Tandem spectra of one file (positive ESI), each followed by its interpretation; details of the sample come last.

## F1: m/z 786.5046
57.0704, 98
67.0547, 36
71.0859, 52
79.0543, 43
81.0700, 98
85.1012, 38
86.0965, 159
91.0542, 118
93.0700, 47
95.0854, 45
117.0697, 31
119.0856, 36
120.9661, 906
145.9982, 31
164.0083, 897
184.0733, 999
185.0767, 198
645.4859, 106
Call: Tentative composition C43H74NNaO8P+. (p = 0.59). Eluted at 8.6 min.
Peaks:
  m/z 57.0704 C4H9+
  m/z 71.0859 C5H11+
  m/z 79.0543 C6H7+
  m/z 81.0700 C6H9+
  m/z 86.0965 C5H12N+
  m/z 91.0542 C7H7+
  m/z 93.0700 C7H9+
  m/z 95.0854 C7H11+
  m/z 164.0083 C2H8NNaO4P+

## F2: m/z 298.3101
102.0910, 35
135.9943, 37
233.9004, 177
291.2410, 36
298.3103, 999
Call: Tentative composition C19H40NO+. Eluted at 8.6 min.

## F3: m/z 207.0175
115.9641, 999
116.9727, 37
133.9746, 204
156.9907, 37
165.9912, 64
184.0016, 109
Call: Likely inorganic or metal-containing ion. A better scan would help confirm this. (p = 0.78). Eluted at 8.6 min.

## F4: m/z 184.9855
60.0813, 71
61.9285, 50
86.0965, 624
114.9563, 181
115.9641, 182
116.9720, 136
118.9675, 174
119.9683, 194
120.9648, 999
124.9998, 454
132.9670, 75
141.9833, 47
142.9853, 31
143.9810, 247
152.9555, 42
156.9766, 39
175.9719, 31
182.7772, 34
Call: Likely inorganic or metal-containing ion. (p = 0.80). Eluted at 8.7 min.

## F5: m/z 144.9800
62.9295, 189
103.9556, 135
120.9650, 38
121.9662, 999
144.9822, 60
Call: Likely inorganic or metal-containing ion. A better scan would help confirm this. (p = 0.78). Eluted at 8.7 min.

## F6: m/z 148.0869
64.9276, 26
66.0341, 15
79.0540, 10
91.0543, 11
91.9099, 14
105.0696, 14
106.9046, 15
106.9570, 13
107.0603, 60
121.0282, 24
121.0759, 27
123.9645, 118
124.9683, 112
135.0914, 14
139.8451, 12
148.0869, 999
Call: Tentative composition C8H10N3+. Eluted at 8.7 min.

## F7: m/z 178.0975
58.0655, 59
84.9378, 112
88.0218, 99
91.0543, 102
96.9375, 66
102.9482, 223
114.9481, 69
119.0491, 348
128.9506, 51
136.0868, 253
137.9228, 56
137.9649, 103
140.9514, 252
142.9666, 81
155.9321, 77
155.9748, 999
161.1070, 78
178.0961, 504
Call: Neutral losses: C2H2O to 136.0868. Small ions: 136.0868 C7H10N3+, 91.0543 C7H7+, 58.0655 C3H8N+. Eluted at 8.7 min.

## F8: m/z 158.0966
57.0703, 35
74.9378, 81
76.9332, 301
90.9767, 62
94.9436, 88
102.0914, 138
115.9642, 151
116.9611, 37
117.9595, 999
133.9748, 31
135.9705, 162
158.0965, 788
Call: Likely inorganic or metal-containing ion. (p = 0.80). Eluted at 8.7 min.

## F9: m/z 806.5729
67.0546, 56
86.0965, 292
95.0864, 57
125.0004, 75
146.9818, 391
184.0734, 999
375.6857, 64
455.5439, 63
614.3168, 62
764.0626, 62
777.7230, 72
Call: A weak lead: PC 38:6, C46H80NO8P, [M+H]+. Another ion of the same compound would help confirm this. (p = 0.59). Eluted at 8.7 min.
Peaks:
  m/z 67.0546 C5H7+
  m/z 86.0965 C5H12N+
  m/z 95.0864 C7H11+
  m/z 125.0004 C2H6O4P+
  m/z 184.0734 C5H15NO4P+

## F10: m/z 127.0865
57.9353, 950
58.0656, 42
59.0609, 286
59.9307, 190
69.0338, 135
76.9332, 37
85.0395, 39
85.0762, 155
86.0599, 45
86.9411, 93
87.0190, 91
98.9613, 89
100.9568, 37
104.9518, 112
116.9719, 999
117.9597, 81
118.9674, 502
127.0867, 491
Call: Ion C6H11N2O+, likely [M+H]+ of C6H10N2O; structure open. Much of the strong signal is not assigned to this ion. Eluted at 8.7 min.

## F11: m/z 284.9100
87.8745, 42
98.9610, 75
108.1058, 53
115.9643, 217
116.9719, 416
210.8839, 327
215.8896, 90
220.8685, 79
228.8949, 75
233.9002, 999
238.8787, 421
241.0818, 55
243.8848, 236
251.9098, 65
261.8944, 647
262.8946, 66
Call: Likely inorganic or metal-containing ion. (p = 0.80). Eluted at 8.8 min.

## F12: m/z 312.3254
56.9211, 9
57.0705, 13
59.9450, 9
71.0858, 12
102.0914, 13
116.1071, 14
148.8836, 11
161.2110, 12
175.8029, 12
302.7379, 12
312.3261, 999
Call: Tentative composition C20H42NO+. Eluted at 8.8 min.

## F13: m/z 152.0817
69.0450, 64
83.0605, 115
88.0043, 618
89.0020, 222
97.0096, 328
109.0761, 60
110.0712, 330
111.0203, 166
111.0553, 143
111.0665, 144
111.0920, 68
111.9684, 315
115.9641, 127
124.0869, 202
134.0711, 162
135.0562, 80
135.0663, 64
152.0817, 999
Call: Tentative composition C7H10N3O+. Eluted at 8.8 min.

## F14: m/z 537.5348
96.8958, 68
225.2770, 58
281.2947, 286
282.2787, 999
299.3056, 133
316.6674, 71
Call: Likely N-[2-(hexadecanoylamino)ethyl]hexadecanamide, CCCCCCCCCCCCCCCC(=O)NCCNC(=O)CCCCCCCCCCCCCCC or a close isomer (C34H68N2O2, [M+H]+). Likely class: Fatty Acyls. (p = 0.72). Eluted at 8.8 min.
Peaks:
  m/z 281.2947 C18H37N2+
  m/z 282.2787 C18H36NO+
  m/z 299.3056 C18H39N2O+
Candidates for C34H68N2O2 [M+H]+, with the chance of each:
  0.72 N-[2-(hexadecanoylamino)ethyl]hexadecanamide, CCCCCCCCCCCCCCCC(=O)NCCNC(=O)CCCCCCCCCCCCCCC
  0.04 2-hexyl-N-[2-(2-hexyldecanoylamino)ethyl]decanamide, CCCCCCCCC(CCCCCC)C(=O)NCCNC(=O)C(CCCCCC)CCCCCCCC
  0.24 not listed

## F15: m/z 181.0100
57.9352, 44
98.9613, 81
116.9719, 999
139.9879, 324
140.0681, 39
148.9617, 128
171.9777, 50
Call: Likely inorganic or metal-containing ion. (p = 0.80). Eluted at 8.8 min.

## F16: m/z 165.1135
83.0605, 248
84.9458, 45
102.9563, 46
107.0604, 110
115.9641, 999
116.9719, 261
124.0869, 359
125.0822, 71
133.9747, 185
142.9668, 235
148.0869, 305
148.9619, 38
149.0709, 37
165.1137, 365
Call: Tentative composition C8H13N4+. Much of the strong signal is not assigned to this ion. Eluted at 8.8 min.

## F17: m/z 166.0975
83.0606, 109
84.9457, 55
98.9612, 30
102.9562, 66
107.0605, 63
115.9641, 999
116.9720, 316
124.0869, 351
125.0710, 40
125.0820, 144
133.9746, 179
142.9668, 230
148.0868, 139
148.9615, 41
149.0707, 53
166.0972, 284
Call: Tentative composition C8H12N3O+. A better scan would help confirm this. Much of the strong signal is not assigned to this ion. Eluted at 8.8 min.

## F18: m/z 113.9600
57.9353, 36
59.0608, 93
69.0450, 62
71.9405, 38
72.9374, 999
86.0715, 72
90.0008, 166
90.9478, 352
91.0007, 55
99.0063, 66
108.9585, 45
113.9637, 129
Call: Likely inorganic or metal-containing ion. A better scan would help confirm this. (p = 0.78). Eluted at 8.9 min.

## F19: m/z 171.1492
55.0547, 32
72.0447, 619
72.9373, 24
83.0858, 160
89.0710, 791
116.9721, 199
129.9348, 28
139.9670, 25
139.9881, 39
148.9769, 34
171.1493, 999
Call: Tentatively 3-Cyclohexyl-1,1-dimethylurea, CN(C)C(=O)NC1CCCCC1 (C9H18N2O, [M+H]+). (p = 0.58). Eluted at 8.9 min.
Peaks:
  m/z 55.0547 C4H7+ (loss of C5H12N2O)
  m/z 72.0447 C3H6NO+ (loss of C6H13N)
  m/z 83.0858 C6H11+ (loss of C3H8N2O)
  m/z 89.0710 C3H9N2O+ (loss of C6H10)
  m/z 171.1493 C9H19N2O+ (precursor)
Candidates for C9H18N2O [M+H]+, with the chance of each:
  0.58 3-Cyclohexyl-1,1-dimethylurea, CN(C)C(=O)NC1CCCCC1
  0.42 not listed

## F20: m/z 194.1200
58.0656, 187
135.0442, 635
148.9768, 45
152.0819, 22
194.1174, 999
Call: Ion C11H16NO2+, likely [M+H]+ of C11H15NO2; structure open. (p = 0.87). Eluted at 8.9 min.
Peaks:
  m/z 58.0656 C3H8N+ (loss of C8H8O2)
  m/z 135.0442 C8H7O2+ (loss of C3H9N)
  m/z 194.1174 C11H16NO2+ (precursor)
Candidates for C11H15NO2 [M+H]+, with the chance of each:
  0.35 Butyl 4-aminobenzoate, CCCCOC(=O)c1ccc(N)cc1
  0.04 pentyl pyridine-4-carboxylate, CCCCCOC(=O)c1ccncc1
  0.61 not listed

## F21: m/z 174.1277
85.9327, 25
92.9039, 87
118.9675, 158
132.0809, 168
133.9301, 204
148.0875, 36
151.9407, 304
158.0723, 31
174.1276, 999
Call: Tentative composition C12H16N+. A better scan would help confirm this. Eluted at 8.9 min.

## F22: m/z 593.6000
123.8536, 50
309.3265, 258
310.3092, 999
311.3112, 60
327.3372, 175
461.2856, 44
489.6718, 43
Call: Composition C38H77N2O2+; not identified further. Eluted at 8.9 min.

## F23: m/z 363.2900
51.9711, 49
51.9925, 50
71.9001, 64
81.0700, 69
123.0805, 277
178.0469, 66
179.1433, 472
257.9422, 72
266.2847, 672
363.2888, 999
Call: Tentative composition C23H39O3+. A better scan would help confirm this. (p = 0.70). Eluted at 8.9 min.
Peaks:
  m/z 81.0700 C6H9+
  m/z 123.0805 C8H11O+
  m/z 179.1433 C12H19O+ (loss of C11H20O2)
  m/z 363.2888 C23H39O3+ (precursor)

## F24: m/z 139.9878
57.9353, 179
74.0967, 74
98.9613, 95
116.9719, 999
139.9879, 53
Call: Likely inorganic or metal-containing ion. A better scan would help confirm this. (p = 0.78). Eluted at 8.9 min.

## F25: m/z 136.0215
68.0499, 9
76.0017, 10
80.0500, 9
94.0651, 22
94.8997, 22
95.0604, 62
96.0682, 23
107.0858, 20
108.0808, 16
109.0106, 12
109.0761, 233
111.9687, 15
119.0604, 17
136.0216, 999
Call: Not annotated. Eluted at 8.9 min.

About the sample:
Sample origin: Mus musculus
Acquired on: Q Exactive
Preparation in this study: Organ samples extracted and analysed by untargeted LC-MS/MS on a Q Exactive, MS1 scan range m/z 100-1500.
Sex: female
Material: heart
Dataset: ABX 3D Mouse Plates 22-28
